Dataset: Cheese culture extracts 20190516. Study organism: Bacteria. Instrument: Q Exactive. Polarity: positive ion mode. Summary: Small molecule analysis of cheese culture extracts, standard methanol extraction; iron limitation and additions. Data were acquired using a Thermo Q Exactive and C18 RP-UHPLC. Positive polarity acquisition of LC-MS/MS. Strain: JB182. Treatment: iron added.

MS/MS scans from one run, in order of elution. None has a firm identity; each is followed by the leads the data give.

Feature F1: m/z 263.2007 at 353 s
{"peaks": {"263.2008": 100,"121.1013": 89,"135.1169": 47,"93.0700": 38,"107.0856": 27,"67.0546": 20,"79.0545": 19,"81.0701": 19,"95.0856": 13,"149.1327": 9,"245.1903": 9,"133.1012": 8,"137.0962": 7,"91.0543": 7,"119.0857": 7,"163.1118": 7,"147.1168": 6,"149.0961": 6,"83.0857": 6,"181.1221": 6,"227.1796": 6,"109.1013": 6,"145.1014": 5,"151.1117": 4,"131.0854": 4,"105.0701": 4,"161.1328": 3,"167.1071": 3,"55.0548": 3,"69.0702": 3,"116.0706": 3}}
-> A weak lead: FA 17:3;O, C17H28O3, [M+H-H2O]+.
Fragment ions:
- 263.2008 = precursor
- 245.1903 = C17H25O+ loss of H2O
- 227.1796 = C17H23+ loss of 2 H2O
- 181.1221 = C11H17O2+ loss of C6H10
- 163.1118 = C11H15O+
- 151.1117 = C10H15O+
- 149.1327 = C11H17+
- 149.0961 = C10H13O+
- 147.1168 = C11H15+
- 145.1014 = C11H13+
- 137.0962 = C9H13O+
- 135.1169 = C10H15+
- 133.1012 = C10H13+
- 131.0854 = C10H11+
- 121.1013 = C9H13+
- 119.0857 = C9H11+
- 109.1013 = C8H13+
- 107.0856 = C8H11+
- 105.0701 = C8H9+
- 95.0856 = C7H11+
- 93.0700 = C7H9+
- 91.0543 = C7H7+
- 83.0857 = C6H11+
- 81.0701 = C6H9+
- 79.0545 = C6H7+
- 67.0546 = C5H7+

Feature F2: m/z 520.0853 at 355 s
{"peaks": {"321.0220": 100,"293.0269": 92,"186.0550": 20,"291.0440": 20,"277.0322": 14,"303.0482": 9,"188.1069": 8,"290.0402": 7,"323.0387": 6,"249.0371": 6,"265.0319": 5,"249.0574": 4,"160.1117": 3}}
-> Ranked ion formulas (unconfirmed): C19H23NO14P+ (96% of fragment height).

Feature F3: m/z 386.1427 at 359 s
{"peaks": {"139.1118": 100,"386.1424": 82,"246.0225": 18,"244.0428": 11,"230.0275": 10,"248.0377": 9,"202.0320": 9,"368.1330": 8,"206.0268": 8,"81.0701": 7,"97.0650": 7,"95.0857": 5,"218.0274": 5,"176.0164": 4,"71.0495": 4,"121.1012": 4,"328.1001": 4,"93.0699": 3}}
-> Ranked ion formulas (unconfirmed): C21H24NO4S+ (94% of fragment height). If C21H24NO4S+: fragment formulas: 368.1330 C21H22NO3S+, 248.0377 C12H10NO3S+, 246.0225 C12H8NO3S+, 244.0428 C13H10NO2S+, 230.0275 C12H8NO2S+, 218.0274 C11H8NO2S+, 206.0268 C10H8NO2S+, 202.0320 C11H8NOS+, 176.0164 C9H6NOS+, 139.1118 C9H15O+, 97.0650 C6H9O+, 95.0857 C7H11+, 81.0701 C6H9+, 71.0495 C4H7O+.

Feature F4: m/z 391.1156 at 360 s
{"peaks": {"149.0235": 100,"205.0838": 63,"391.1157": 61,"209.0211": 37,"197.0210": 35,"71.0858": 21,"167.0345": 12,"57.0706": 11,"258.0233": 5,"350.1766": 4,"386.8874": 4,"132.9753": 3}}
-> C21H20NaO6+; most likely C21H20O6 as [M+Na]+. No structure assigned.
Fragment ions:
- 391.1157 = precursor
- 209.0211 = C11H6NaO3+
- 205.0838 = C10H14NaO3+
- 197.0210 = C10H6NaO3+
- 167.0345 = C8H7O4+
- 149.0235 = C8H5O3+
- 71.0858 = C5H11+
- 57.0706 = C4H9+
Candidates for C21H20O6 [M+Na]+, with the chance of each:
- CCOc1ccc(OCCOC(=O)c2cc(O)c3ccccc3c2O)cc1, p=0.15
- other, p=0.85

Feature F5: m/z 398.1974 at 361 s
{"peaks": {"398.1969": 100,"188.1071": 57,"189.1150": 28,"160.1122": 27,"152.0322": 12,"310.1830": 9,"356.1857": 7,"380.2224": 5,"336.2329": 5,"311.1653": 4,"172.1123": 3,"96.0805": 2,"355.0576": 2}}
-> C18H33NNaO5S+; most likely C18H33NO5S as [M+Na]+. No structure assigned. Class: Carboxylic acids and derivatives. Another ion of the same compound would help confirm this.
Fragment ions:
- 398.1969 = precursor
- 356.1857 = C16H31NNaO4S+ loss of C2H2O
- 311.1653 = C15H28NaO3S+ loss of C3H5NO2
- 310.1830 = C17H28NO2S+ loss of CH5NaO3
- 189.1150 = C12H15NO+•
- 188.1071 = C12H14NO+
- 172.1123 = C12H14N+
- 160.1122 = C11H14N+
- 152.0322 = C5H7NNaO3+

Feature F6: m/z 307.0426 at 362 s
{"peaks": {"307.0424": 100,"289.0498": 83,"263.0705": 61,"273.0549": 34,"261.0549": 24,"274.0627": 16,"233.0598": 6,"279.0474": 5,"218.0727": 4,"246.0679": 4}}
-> Best ion formula, uncertain: C18H11O3S+. Another ion of the same compound would help confirm this.
Fragment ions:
- 307.0424 = precursor
- 279.0474 = C17H11O2S+ loss of CO
- 274.0627 = C18H10O3+•
- 263.0705 = C17H11O3+ loss of CS
- 261.0549 = C17H9O3+ loss of CH2S
- 233.0598 = C16H9O2+ loss of C2H2OS

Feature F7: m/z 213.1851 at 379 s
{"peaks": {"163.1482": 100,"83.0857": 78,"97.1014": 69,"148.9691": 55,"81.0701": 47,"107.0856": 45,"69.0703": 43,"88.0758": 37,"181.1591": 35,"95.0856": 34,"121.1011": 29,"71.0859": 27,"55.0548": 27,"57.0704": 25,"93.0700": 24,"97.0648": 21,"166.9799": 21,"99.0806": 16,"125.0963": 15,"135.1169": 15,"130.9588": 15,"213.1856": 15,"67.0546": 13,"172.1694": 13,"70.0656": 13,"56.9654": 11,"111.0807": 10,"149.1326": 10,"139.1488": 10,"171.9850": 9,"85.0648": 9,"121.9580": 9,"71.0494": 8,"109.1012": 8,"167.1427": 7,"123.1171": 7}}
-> Mass differences fit CH4O to 181.1591. Low-mass fragments fit 172.1694 C10H22NO+, 167.1427 C11H19O+, 139.1488 C10H19+, 125.0963 C8H13O+, 123.1171 C9H15+, 111.0807 C7H11O+, 109.1012 C8H13+, 99.0806 C6H11O+, 97.1014 C7H13+, 97.0648 C6H9O+, 95.0856 C7H11+, 85.0648 C5H9O+, 83.0857 C6H11+, 81.0701 C6H9+, 71.0859 C5H11+, 71.0494 C4H7O+, 69.0703 C5H9+, 67.0546 C5H7+, 57.0704 C4H9+, 55.0548 C4H7+.

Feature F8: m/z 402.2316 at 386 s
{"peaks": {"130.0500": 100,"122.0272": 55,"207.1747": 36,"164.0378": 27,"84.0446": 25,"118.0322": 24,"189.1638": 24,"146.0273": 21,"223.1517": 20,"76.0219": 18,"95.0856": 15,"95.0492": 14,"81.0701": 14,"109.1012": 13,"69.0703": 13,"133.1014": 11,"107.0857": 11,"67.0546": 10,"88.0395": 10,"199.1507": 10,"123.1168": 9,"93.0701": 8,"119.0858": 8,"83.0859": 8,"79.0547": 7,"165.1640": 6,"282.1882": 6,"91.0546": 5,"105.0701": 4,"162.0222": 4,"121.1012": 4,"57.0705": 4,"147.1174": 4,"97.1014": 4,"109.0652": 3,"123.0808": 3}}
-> Best ion formula, uncertain: C20H36NO5S+.
Fragment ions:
- 282.1882 = C16H28NOS+
- 223.1517 = C14H23S+
- 207.1747 = C14H23O+
- 199.1507 = C12H23S+
- 189.1638 = C14H21+
- 165.1640 = C12H21+
- 164.0378 = C5H10NO3S+
- 162.0222 = C5H8NO3S+
- 146.0273 = C5H8NO2S+
- 133.1014 = C10H13+
- 130.0500 = C5H8NO3+
- 123.1168 = C9H15+
- 122.0272 = C3H8NO2S+
- 121.1012 = C9H13+
- 119.0858 = C9H11+
- 118.0322 = C4H8NOS+
- 109.1012 = C8H13+
- 107.0857 = C8H11+
- 105.0701 = C8H9+
- 95.0856 = C7H11+
- 95.0492 = C6H7O+
- 93.0701 = C7H9+
- 91.0546 = C7H7+
- 88.0395 = C3H6NO2+
- 84.0446 = C4H6NO+
- 83.0859 = C6H11+
- 81.0701 = C6H9+
- 79.0547 = C6H7+
- 76.0219 = C2H6NS+
- 69.0703 = C5H9+
- 67.0546 = C5H7+
- 57.0705 = C4H9+
